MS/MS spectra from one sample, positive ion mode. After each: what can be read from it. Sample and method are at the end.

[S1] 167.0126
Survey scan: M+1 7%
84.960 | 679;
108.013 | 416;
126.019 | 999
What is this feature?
Reads as inorganic or metal-containing ion. This scan alone may not settle the call. (p = 0.78). It comes off at 1158 s. Energy setting: 53.

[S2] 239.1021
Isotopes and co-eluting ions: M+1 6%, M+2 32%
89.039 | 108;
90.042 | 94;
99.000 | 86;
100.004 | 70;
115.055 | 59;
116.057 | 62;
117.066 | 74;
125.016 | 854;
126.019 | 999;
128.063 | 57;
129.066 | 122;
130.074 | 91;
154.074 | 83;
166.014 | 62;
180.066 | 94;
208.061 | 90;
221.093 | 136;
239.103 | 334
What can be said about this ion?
The ion is C13H17ClNO+. The selected precursor is its M+1 isotope peak. It comes off at 1171 s. Energy setting: 53.

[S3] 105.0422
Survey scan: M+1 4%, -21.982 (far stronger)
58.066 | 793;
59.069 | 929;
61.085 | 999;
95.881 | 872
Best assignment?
Tentative composition C4H6N2Na+. Another ion of the same compound would help confirm this. Much of the strong signal is not assigned to this ion. It comes off at 1171 s. Energy setting: 53.

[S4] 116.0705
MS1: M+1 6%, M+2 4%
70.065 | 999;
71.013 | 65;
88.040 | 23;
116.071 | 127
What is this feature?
[M+H]+ of C5H9NO2; best candidate, uncertain: Proline, O=C(O)C1CCCN1. Class: Carboxylic acids and derivatives. (p = 0.58). It comes off at 1174 s. Energy setting: 53.
Chance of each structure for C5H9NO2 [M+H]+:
  Proline, O=C(O)C1CCCN1 58%
  not listed 42%
Assigned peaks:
  70.065: C4H8N+ loss of CH2O2
  71.013: C3H3O2+ loss of C2H7N
  116.071: C5H10NO2+ precursor

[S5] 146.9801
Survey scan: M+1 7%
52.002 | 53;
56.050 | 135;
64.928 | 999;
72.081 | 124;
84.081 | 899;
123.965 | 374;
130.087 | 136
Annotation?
Unknown. It comes off at 1165 s. Energy setting: 53.

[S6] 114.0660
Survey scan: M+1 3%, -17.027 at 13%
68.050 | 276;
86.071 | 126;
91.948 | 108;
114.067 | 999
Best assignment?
The ion is C4H8N3O+. It comes off at 1165 s. Energy setting: 53.

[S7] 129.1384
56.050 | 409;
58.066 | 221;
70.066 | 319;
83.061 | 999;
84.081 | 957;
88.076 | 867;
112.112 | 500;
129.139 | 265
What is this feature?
C7H17N2+; most likely C7H16N2 as [M+H]+. No structure assigned. (p = 0.78) The spectrum may be mixed. It comes off at 1172 s. Energy setting: 53.
Assigned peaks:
  56.050: C3H6N+ loss of C4H11N
  58.066: C3H8N+ loss of C4H9N
  70.066: C4H8N+ loss of C3H9N
  84.081: C5H10N+ loss of C2H7N
  112.112: C7H14N+ loss of NH3
  129.139: C7H17N2+ precursor

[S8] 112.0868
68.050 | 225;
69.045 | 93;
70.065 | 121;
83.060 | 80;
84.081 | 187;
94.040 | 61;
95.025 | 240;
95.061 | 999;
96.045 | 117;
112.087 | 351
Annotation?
C5H10N3+; most likely C5H9N3 as [M+H]+. No structure assigned. (p = 0.85) The spectrum may be mixed. It comes off at 1165 s. Energy setting: 53.
Chance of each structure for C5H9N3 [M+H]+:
  Histamine, NCCc1c[nH]cn1 31%
  2,5-dihydropyrrole-1-carboximidamide, N=C(N)N1CC=CC1 13%
  not listed 56%
Assigned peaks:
  68.050: C4H6N+ loss of CH4N2
  69.045: C3H5N2+ loss of C2H5N
  70.065: C4H8N+ loss of CH2N2
  83.060: C4H7N2+ loss of CH3N
  95.061: C5H7N2+ loss of NH3
  112.087: C5H10N3+ precursor

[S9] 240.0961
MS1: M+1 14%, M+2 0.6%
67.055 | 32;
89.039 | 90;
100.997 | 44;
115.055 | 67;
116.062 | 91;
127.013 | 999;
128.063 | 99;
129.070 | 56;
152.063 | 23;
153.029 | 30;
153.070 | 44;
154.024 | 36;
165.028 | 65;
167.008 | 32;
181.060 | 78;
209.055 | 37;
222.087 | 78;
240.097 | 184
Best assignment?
The ion is C13H17ClNO+. The selected precursor is its M+2 isotope peak. It comes off at 1164 s. Energy setting: 53.

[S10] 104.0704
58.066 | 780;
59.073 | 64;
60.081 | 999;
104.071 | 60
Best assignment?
C4H10NO2+; most likely C4H9NO2 as [M+H]+. No structure assigned. (p = 0.74) The spectrum may be mixed. It comes off at 1172 s. Energy setting: 53.
Assigned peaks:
  58.066: C3H8N+ loss of CH2O2
  60.081: C3H10N+ loss of CO2
  104.071: C4H10NO2+ precursor

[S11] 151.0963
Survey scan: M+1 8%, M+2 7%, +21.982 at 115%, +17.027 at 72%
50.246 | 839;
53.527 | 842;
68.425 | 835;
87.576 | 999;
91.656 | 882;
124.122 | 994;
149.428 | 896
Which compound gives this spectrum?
Tentative composition C6H15O4+. This scan alone may not settle the call. Much of the strong signal is not assigned to this ion. It comes off at 1159 s. Energy setting: 53.

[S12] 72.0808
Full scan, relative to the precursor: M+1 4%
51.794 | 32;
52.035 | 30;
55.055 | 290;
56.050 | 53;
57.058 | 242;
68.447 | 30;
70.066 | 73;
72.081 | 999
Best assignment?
The ion is C4H10N+. (p = 1.00). It comes off at 1162 s. Energy setting: 53.
Assigned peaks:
  55.055: C4H7+ loss of NH3
  56.050: C3H6N+ loss of CH4
  72.081: C4H10N+ precursor

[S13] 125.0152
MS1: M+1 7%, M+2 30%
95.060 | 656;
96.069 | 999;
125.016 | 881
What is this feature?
The ion is C7H6Cl+. This scan alone may not settle the call. It comes off at 1158 s. Energy setting: 53.

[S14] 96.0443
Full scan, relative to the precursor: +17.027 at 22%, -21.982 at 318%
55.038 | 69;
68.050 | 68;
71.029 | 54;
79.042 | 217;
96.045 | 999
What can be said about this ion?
[M+H]+ of C5H5NO; best candidate, uncertain: Pyridine-N-oxide, [O-][n+]1ccccc1. (p = 0.54). It comes off at 1162 s. Energy setting: 53.
Chance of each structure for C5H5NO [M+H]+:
  Pyridine-N-oxide, [O-][n+]1ccccc1 54%
  N-cyclopenta-2,4-dien-1-ylidenehydroxylamine, ON=C1C=CC=C1 10%
  not listed 36%
Assigned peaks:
  68.050: C4H6N+ loss of CO
  79.042: C5H5N+•
  96.045: C5H6NO+ precursor

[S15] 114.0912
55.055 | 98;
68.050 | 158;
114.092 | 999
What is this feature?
The ion is C6H12NO+. This scan alone may not settle the call. (p = 0.98) The spectrum may be mixed. It comes off at 1172 s. Energy setting: 53.
Chance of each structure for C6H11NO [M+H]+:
  Caprolactam, OC1=NCCCCC1 42%
  Cyclohexanone oxime, ON=C1CCCCC1 7%
  not listed 51%
Assigned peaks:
  55.055: C4H7+ loss of C2H5NO
  68.050: C4H6N+ loss of C2H6O
  114.092: C6H12NO+ precursor

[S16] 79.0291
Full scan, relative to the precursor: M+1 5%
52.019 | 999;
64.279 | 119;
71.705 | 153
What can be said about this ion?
C4H3N2+; most likely C4H2N2 as [M+H]+. No structure assigned. This scan alone may not settle the call. (p = 0.88). It comes off at 1162 s. Energy setting: 53.
Chance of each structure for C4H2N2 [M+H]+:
  fumaronitrile, N#CC=CC#N 38%
  2-methylidenepropanedinitrile, C=C(C#N)C#N 5%
  not listed 57%
Assigned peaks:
  52.019: C3H2N+ loss of HCN

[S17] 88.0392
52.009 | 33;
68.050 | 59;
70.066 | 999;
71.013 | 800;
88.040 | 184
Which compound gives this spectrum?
The ion is C3H6NO2+. The spectrum may be mixed. It comes off at 1162 s. Energy setting: 53.

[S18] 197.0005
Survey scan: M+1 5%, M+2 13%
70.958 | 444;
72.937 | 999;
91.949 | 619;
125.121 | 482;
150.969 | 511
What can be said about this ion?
Reads as inorganic or metal-containing ion. (p = 0.80). It comes off at 1165 s. Energy setting: 53.

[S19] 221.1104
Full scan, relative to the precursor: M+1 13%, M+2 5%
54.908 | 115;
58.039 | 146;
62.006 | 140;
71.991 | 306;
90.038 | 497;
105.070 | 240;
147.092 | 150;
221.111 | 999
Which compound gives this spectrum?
[M+H]+ of C12H16N2S; best candidate, uncertain: Xylazine, Cc1cccc(C)c1NC1=NCCCS1. (p = 0.61). It comes off at 1175 s. Energy setting: 53.
Chance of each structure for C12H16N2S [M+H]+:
  Xylazine, Cc1cccc(C)c1NC1=NCCCS1 61%
  not listed 39%
Assigned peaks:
  62.006: CH4NS+
  71.991: C2H2NS+
  90.038: C3H8NS+
  105.070: C8H9+
  147.092: C9H11N2+ loss of C3H6S
  221.111: C12H17N2S+ precursor

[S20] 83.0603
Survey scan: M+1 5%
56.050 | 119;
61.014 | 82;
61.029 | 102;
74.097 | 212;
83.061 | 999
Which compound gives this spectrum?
Tentative composition C4H7N2+. It comes off at 1174 s. Energy setting: 53.

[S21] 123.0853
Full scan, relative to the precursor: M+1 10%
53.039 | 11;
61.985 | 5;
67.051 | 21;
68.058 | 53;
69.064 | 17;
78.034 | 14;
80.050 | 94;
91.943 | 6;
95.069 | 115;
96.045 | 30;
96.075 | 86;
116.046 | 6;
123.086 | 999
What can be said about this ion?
Neutral losses: HCN to 96.075. It comes off at 1168 s. Energy setting: 53.

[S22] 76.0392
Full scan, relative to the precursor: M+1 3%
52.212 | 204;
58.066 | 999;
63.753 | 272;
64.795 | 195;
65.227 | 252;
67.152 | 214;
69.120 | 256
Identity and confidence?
Tentative composition C2H6NO2+. This scan alone may not settle the call. Much of the strong signal is not assigned to this ion. It comes off at 1168 s. Energy setting: 53.

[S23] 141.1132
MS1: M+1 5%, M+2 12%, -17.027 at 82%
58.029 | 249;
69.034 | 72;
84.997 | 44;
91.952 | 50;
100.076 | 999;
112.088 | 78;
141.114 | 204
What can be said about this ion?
Tentative composition C6H13N4+. Much of the strong signal is not assigned to this ion. It comes off at 1168 s. Energy setting: 53.

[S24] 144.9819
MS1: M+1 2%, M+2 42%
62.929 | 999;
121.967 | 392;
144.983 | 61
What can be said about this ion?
Reads as inorganic or metal-containing ion. (p = 0.65). It comes off at 1171 s. Energy setting: 53.

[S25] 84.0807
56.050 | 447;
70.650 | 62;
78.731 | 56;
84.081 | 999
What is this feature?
C5H10N+; most likely C5H9N as [M+H]+. No structure assigned. This scan alone may not settle the call. (p = 0.71) The spectrum may be mixed. It comes off at 1161 s. Energy setting: 53.
Chance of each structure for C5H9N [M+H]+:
  Pentanenitrile, CCCCC#N 29%
  2-Methylbutyronitrile, CCC(C)C#N 7%
  not listed 64%
Assigned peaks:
  56.050: C3H6N+ loss of C2H4
  84.081: C5H10N+ precursor

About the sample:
Species: Rattus norvegicus
MS platform: Thermo Q Exactive Orbitrap
Preparation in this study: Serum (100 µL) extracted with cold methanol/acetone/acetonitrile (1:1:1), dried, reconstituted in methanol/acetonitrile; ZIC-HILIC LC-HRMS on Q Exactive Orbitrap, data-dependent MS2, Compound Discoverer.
Sample: material: serum; dose: 15 mg/kg/day; time: 3 weeks treatment; treatment: fluoxetine; health: control (group housed)
Project: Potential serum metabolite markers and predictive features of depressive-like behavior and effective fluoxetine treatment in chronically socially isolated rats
